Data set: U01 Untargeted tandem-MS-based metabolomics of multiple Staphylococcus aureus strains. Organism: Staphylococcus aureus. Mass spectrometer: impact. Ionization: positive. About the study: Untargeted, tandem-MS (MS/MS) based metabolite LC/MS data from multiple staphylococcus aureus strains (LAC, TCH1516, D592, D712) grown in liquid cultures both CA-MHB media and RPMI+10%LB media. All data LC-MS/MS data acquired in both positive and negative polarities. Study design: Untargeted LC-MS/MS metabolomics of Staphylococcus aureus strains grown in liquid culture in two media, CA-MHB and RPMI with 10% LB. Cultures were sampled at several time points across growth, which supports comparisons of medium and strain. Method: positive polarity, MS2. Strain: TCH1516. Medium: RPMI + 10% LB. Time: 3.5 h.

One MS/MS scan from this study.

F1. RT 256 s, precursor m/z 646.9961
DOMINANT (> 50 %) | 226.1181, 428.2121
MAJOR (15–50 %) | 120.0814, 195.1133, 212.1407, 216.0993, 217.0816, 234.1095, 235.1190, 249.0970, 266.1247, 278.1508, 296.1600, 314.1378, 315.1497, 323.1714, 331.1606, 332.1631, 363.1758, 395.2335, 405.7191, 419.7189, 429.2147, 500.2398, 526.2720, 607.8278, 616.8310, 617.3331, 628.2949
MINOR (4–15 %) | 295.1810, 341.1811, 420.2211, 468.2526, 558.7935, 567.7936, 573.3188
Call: By mass alone: 120.0814 C8H10N+. Commonly read as 120.0814 (phenylalanine immonium), though other structures fit. No formula scored well. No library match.
